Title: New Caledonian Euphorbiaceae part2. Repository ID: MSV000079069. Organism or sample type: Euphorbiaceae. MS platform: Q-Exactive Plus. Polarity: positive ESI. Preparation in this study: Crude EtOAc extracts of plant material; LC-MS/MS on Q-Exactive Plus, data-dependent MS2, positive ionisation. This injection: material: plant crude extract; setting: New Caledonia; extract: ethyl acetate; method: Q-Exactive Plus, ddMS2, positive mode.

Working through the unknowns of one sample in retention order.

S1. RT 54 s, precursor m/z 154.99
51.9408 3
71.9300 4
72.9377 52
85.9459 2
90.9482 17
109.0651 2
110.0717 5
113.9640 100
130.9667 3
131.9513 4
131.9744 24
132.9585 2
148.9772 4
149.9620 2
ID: Reads as inorganic or metal-containing ion. (p = 0.80)

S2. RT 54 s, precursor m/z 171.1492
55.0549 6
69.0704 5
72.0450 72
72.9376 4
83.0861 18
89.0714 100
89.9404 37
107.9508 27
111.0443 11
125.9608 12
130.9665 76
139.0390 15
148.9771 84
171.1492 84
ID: By mass alone: 89.0714 C3H9N2O+, 83.0861 C6H11+, 72.0450 C3H6NO+, 69.0704 C5H9+.

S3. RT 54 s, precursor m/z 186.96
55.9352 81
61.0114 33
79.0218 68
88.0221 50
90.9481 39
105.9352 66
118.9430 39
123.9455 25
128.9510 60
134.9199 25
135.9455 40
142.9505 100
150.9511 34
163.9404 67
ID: Reads as inorganic or metal-containing ion. (p = 0.80)

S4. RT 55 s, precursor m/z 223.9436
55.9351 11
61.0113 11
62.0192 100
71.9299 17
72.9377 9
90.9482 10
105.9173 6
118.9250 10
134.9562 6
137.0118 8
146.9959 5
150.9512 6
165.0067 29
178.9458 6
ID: Reads as inorganic or metal-containing ion. (p = 0.80)

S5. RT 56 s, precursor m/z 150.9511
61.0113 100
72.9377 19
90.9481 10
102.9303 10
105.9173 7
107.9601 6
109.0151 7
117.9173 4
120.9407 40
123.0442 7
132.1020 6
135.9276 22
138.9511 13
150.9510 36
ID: Reads as inorganic or metal-containing ion. (p = 0.80)

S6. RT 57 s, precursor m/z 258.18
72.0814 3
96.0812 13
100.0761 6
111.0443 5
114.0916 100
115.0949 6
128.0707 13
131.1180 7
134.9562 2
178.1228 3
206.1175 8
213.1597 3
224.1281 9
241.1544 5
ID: By mass alone: 131.1180 C6H15N2O+, 128.0707 C6H10NO2+, 114.0916 C6H12NO+, 100.0761 C5H10NO+, 96.0812 C6H10N+.

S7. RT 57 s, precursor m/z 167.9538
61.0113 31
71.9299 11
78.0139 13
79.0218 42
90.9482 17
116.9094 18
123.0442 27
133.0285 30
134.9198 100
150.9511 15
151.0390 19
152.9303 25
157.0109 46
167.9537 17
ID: Probably not a sample metabolite as such: iron adduct ion, FeC2H8O3S+. (p = 0.97)

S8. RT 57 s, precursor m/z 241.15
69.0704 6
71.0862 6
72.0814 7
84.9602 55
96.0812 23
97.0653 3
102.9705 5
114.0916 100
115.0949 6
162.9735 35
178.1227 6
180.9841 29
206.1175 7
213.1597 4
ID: By mass alone: 96.0812 C6H10N+, 72.0814 C4H10N+.

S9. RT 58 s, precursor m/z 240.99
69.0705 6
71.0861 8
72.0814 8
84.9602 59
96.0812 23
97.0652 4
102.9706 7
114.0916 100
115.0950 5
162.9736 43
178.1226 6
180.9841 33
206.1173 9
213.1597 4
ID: Reads as inorganic or metal-containing ion. A better scan would help confirm this. (p = 0.78)

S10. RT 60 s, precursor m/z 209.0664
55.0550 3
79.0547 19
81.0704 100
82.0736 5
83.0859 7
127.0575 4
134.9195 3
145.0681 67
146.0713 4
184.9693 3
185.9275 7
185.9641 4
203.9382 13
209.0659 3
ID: Unassigned.

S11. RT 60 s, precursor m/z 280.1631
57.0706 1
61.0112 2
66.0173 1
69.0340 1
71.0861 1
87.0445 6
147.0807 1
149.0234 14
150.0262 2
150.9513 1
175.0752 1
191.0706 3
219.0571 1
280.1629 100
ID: Best ion formula, uncertain: C16H23O4+. What was isolated is the M+1 isotope of that ion. (p = 0.71)

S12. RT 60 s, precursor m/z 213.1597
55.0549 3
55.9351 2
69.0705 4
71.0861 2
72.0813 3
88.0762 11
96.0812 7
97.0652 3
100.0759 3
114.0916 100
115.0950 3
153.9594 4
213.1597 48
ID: By mass alone: 114.0916 C6H12NO+, 96.0812 C6H10N+, 88.0762 C4H10NO+.

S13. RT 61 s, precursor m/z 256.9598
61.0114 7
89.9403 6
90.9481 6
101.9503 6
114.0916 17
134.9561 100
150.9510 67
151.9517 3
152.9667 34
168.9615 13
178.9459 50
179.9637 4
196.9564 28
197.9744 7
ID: Reads as inorganic or metal-containing ion. (p = 0.80)

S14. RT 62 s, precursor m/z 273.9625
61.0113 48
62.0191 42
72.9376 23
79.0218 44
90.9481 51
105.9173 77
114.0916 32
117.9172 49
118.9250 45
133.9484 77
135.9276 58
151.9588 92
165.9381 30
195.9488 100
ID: Reads as inorganic or metal-containing ion. (p = 0.80)

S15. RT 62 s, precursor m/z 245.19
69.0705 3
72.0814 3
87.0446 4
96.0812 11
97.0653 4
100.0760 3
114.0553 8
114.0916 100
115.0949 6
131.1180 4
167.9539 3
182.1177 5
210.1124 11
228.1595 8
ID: Not annotated.

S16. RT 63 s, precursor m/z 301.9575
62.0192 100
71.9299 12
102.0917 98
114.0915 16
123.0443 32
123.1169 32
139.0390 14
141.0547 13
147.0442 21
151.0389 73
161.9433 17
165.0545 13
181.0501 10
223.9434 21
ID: Reads as inorganic or metal-containing ion. A better scan would help confirm this. (p = 0.78)

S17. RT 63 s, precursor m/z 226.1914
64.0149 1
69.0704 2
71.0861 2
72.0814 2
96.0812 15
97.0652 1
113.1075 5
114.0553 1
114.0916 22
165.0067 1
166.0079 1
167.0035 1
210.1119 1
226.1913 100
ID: By mass alone: 114.0916 C6H12NO+, 113.1075 C6H13N2+, 97.0652 C6H9O+, 96.0812 C6H10N+, 72.0814 C4H10N+, 71.0861 C5H11+, 69.0704 C5H9+.

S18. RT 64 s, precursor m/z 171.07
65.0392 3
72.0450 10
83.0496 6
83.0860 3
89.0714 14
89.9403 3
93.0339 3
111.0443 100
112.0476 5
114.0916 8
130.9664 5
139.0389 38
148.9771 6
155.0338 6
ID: Unassigned.

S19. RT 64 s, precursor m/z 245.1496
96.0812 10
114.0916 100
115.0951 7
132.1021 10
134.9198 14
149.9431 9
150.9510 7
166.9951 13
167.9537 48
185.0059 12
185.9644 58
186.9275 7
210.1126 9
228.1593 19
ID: By mass alone: 132.1021 C6H14NO2+, 114.0916 C6H12NO+, 96.0812 C6H10N+.

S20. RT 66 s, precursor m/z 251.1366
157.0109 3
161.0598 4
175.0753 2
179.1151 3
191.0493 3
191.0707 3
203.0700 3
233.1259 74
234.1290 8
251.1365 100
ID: Not annotated.

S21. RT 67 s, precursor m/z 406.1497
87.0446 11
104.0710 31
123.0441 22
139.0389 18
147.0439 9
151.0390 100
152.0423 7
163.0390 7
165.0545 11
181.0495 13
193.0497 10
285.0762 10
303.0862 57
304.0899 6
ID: By mass alone: 151.0390 C8H7O3+, 139.0389 C7H7O3+, 123.0441 C7H7O2+, 104.0710 C4H10NO2+, 87.0446 C4H7O2+.

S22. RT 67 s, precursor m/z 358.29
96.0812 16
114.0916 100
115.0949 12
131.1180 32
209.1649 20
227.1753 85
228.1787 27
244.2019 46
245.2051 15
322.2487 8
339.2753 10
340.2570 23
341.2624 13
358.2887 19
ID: C18H37N4O3+; most likely C18H36N4O3 as [M+H]+. No structure assigned. What was isolated is the M+1 isotope of that ion. (p = 0.82)

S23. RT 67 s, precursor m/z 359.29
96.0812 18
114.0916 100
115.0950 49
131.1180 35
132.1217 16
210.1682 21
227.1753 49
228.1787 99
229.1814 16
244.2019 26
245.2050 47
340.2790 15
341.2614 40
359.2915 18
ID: By mass alone: 131.1180 C6H15N2O+, 114.0916 C6H12NO+, 96.0812 C6H10N+.

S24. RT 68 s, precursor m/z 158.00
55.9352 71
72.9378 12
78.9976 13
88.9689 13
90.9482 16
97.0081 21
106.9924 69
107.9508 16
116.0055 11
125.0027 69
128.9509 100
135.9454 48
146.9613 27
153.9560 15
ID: Reads as inorganic or metal-containing ion. (p = 0.80)

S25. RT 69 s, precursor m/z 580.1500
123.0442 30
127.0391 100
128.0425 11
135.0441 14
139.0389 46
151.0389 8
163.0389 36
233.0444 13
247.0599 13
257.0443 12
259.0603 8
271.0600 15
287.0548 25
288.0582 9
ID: By mass alone: 151.0389 C8H7O3+, 139.0389 C7H7O3+, 127.0391 C6H7O3+, 123.0442 C7H7O2+.

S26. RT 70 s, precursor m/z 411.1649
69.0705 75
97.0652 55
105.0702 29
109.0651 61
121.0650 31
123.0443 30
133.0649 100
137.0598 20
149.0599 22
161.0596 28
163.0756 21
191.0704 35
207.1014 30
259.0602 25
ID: By mass alone: 137.0598 C8H9O2+, 123.0443 C7H7O2+, 121.0650 C8H9O+, 109.0651 C7H9O+, 105.0702 C8H9+, 97.0652 C6H9O+.

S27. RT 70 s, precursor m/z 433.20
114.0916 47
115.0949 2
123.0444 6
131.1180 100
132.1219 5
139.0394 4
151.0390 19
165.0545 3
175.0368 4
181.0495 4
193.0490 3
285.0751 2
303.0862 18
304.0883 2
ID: By mass alone: 151.0390 C8H7O3+, 131.1180 C6H15N2O+, 123.0444 C7H7O2+, 114.0916 C6H12NO+.

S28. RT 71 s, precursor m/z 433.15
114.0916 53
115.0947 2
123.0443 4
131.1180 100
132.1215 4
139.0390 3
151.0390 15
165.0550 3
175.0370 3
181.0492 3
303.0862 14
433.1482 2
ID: By mass alone: 131.1180 C6H15N2O+, 114.0916 C6H12NO+.

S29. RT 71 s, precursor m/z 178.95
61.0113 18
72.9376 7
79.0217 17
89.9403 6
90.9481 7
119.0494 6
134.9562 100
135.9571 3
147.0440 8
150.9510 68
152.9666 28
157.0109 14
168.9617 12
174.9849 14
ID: Reads as inorganic or metal-containing ion. (p = 0.80)
